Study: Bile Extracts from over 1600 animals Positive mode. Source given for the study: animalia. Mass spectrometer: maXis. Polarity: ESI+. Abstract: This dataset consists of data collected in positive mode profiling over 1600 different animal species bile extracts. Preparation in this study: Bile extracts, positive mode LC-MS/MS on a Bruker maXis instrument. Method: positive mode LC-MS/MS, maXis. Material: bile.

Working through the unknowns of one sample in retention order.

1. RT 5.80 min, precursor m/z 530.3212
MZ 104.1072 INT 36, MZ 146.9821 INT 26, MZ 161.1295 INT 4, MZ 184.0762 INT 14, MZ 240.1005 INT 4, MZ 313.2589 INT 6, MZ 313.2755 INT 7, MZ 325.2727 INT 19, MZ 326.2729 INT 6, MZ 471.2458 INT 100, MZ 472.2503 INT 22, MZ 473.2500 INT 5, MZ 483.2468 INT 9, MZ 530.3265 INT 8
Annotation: Tentatively the lipid LPC 17:1 (C25H50NO7P, [M+Na]+).
Fragment ions: m/z 530.3265 C25H50NNaO7P+ (precursor) | m/z 471.2458 C22H41NaO7P+ | m/z 184.0762 C12H10NO+ | m/z 146.9821 C2H5NaO4P+ | m/z 104.1072 C5H14NO+

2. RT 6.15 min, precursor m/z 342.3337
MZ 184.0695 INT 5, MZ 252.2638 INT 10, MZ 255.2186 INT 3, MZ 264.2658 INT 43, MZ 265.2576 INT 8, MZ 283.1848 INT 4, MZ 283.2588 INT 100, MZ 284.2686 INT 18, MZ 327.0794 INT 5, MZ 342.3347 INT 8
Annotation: Ion formula probably C21H44NO2+. This scan alone may not settle the call. Some main peaks are unassigned, so the spectrum may be mixed.

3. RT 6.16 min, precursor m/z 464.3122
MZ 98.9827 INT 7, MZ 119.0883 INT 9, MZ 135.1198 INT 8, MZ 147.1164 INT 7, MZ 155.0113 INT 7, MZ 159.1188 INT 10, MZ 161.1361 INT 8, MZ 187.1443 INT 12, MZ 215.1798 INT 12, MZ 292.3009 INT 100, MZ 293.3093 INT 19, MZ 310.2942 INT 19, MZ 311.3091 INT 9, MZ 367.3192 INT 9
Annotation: Tentatively the lipid LPE O-18:2 (C23H46NO6P, [M+H]+).
Fragment ions: m/z 367.3192 C23H43O3+ | m/z 292.3009 C20H38N+ | m/z 215.1798 C16H23+ | m/z 147.1164 C11H15+ | m/z 98.9827 H4O4P+

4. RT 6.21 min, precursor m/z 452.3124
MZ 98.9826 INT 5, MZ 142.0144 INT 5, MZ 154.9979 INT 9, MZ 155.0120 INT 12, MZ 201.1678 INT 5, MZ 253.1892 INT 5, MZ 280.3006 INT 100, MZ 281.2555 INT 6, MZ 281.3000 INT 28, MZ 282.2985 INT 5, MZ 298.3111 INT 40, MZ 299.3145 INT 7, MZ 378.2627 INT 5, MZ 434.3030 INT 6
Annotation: Tentatively the lipid LPE O-17:1 (C22H46NO6P, [M+H]+).
Fragment ions: m/z 434.3030 C22H45NO5P+ | m/z 298.3111 C19H40NO+ | m/z 280.3006 C19H38N+ | m/z 98.9826 H4O4P+

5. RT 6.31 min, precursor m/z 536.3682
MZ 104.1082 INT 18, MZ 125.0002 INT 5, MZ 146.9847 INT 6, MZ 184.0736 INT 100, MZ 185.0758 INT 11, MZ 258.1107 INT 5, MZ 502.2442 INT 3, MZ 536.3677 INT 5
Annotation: Tentatively the lipid LPC 19:1 (C27H54NO7P, [M+H]+).
Fragment ions: m/z 536.3677 C27H55NO7P+ (precursor) | m/z 146.9847 C4H4O4P+ | m/z 125.0002 C2H6O4P+ | m/z 104.1082 C5H14NO+

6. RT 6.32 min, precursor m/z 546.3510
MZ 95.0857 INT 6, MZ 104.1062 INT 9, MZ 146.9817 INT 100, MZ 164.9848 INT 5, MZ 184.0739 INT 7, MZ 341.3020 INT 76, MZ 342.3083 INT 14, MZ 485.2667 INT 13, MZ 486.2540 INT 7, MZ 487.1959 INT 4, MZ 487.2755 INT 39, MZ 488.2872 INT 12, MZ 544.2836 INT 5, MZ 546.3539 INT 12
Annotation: Probably LPC 18:0, C26H54NO7P, as [M+Na]+.
Fragment ions: m/z 487.2755 C23H45NaO7P+ | m/z 341.3020 C21H41O3+ | m/z 146.9817 C2H5NaO4P+ | m/z 104.1062 C5H14NO+ | m/z 95.0857 C7H11+

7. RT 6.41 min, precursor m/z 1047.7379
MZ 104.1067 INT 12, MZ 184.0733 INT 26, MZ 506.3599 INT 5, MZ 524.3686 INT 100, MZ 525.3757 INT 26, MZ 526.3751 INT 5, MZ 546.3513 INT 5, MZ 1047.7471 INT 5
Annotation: The ion is C52H109N2O14P2+. Some main peaks are unassigned, so the spectrum may be mixed.

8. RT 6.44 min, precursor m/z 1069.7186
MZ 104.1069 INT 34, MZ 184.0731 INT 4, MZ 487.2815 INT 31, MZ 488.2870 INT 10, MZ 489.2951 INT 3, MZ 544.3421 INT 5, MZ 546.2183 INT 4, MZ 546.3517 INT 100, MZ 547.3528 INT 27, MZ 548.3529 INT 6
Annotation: The ion is C52H108N2NaO14P2+. Some main peaks are unassigned, so the spectrum may be mixed.
